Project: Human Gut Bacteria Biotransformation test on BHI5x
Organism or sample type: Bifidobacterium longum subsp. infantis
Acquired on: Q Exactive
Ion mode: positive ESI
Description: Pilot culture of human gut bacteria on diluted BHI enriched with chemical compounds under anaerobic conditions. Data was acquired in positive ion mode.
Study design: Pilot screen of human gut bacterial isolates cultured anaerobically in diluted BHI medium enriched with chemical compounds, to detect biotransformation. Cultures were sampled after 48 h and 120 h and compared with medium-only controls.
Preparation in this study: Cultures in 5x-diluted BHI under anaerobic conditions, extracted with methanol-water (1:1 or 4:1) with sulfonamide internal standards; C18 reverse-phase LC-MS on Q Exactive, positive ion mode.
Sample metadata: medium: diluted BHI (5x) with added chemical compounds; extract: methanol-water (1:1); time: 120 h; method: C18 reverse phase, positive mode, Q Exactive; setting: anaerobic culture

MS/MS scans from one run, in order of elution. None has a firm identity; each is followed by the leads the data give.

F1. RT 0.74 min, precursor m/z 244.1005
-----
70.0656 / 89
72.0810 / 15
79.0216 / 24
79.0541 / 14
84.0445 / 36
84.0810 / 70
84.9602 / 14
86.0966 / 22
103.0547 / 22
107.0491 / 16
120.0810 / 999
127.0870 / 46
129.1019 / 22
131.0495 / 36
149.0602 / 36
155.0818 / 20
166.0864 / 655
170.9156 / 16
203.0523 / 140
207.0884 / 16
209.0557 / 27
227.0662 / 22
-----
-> Formula candidates: C11H18NO3S+ (score 0.71, explains 72%). The first would be C11H17NO3S as [M+H]+. Under C11H18NO3S+: peaks explained: 166.0864 C9H12NO2+, 120.0810 C8H10N+, 84.0810 C5H10N+, 70.0656 C4H8N+.

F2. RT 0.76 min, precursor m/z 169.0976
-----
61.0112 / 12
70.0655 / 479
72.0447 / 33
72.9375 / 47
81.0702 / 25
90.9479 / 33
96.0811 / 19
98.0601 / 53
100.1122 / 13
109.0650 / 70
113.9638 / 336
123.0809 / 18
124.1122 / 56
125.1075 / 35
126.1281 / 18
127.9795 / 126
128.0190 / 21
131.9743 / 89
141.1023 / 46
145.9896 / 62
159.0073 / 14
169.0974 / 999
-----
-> [M+H]+ of C8H12N2O2; best candidate, uncertain: Cyclo(-Ala-Pro), CC1N=C(O)C2CCCN2C1=O.

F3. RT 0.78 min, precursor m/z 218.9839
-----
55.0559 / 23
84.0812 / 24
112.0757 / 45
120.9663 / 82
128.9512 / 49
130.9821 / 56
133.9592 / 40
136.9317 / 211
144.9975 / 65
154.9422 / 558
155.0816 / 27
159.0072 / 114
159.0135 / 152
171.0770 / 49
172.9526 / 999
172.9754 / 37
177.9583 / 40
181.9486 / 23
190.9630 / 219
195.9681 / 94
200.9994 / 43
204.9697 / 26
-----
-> Likely inorganic or metal-containing ion. This scan alone may not settle the call.

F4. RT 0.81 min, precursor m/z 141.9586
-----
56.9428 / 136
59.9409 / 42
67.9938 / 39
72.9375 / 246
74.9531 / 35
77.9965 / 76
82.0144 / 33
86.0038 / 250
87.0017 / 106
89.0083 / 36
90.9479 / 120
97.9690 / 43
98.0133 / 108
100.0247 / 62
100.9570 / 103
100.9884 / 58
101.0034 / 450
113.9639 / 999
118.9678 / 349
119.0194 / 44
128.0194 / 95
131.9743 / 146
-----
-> Reads as iron adduct ion (FeC3H4NO2+).

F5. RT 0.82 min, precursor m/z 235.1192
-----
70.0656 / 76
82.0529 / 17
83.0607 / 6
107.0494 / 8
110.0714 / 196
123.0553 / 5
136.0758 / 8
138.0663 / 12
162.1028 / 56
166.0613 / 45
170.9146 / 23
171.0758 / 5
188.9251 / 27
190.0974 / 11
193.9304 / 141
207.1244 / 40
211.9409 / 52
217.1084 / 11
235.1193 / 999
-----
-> Likely Cyclo(his-pro), O=C1C(Cc2cnc[nH]2)N=C(O)C2CCCN12 (C11H14N4O2, [M+H]+). Class: Carboxylic acids and derivatives.
Fragment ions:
70.0656 C4H8N+ pyrrolinium (proline/pyrrolidine immonium)
110.0714 C5H8N3+ histidine immonium
136.0758 C8H10NO+ (C3H5N3O lost)
138.0663 C6H8N3O+ (C5H7NO lost)
162.1028 C9H12N3+ (C2H3NO2 lost)
166.0613 C7H8N3O2+ (C4H7N lost)
190.0974 C10H12N3O+ (CH3NO lost)
207.1244 C10H15N4O+ (CO lost)
217.1084 C11H13N4O+ (H2O lost)
235.1193 C11H15N4O2+ (precursor)
Candidates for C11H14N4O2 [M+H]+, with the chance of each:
Cyclo(his-pro), O=C1C(Cc2cnc[nH]2)N=C(O)C2CCCN12 (76%)
none of these (24%)

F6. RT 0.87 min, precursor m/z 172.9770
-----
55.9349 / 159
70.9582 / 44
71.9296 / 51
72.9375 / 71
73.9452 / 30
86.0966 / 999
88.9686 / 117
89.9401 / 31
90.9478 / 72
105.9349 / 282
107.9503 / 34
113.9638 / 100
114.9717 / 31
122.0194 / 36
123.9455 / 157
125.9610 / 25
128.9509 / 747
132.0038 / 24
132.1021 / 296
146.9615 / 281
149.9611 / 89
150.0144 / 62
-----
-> Likely inorganic or metal-containing ion.

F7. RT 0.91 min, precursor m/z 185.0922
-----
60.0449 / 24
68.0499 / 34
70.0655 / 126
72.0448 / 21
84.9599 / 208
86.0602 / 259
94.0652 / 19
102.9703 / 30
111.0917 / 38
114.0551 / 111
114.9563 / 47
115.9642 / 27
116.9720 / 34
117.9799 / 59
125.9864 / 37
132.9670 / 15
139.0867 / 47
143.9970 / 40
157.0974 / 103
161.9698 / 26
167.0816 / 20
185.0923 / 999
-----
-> The ion is C8H13N2O3+. This scan alone may not settle the call.
Fragment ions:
60.0449 C2H6NO+
68.0499 C4H6N+
70.0655 C4H8N+
72.0448 C3H6NO+
86.0602 C4H8NO+ (C4H5NO2 lost)
94.0652 C6H8N+ (C2H5NO3 lost)
111.0917 C6H11N2+ (C2H2O3 lost)
114.0551 C5H8NO2+ (C3H5NO lost)
139.0867 C7H11N2O+ (CH2O2 lost)
157.0974 C7H13N2O2+ (CO lost)
167.0816 C8H11N2O2+ (H2O lost)
185.0923 C8H13N2O3+ (precursor)

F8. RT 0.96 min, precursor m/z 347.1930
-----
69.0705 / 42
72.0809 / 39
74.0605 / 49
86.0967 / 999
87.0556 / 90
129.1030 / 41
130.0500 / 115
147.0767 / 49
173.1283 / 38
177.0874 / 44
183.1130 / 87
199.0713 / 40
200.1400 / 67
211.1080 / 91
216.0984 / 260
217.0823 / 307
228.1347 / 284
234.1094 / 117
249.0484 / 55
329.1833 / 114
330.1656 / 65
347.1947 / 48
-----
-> Tentatively Ile-Asn-Thr, CCC(C)C(N)C(=O)NC(CC(N)=O)C(=O)NC(C(=O)O)C(C)O or a related isomer (C14H26N4O6, [M+H]+). Class: Polypeptides.
Fragment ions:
69.0705 C5H9+
74.0605 C3H8NO+
86.0967 C5H12N+
87.0556 C3H7N2O+
129.1030 C6H13N2O+
130.0500 C5H8NO3+
147.0767 C5H11N2O3+
177.0874 C6H13N2O4+
183.1130 C9H15N2O2+
200.1400 C9H18N3O2+
211.1080 C10H15N2O3+
216.0984 C8H14N3O4+
217.0823 C8H13N2O5+
228.1347 C10H18N3O3+
234.1094 C8H16N3O5+
329.1833 C14H25N4O5+ (H2O lost)
330.1656 C14H24N3O6+ (NH3 lost)
347.1947 C14H27N4O6+ (precursor)
Candidates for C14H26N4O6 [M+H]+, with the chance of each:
Ile-Asn-Thr, CCC(C)C(N)C(=O)NC(CC(N)=O)C(=O)NC(C(=O)O)C(C)O (42%)
Leu-Asn-Thr, CC(C)CC(N)C(=O)NC(CC(N)=O)C(=O)NC(C(=O)O)C(C)O (7%)
none of these (51%)
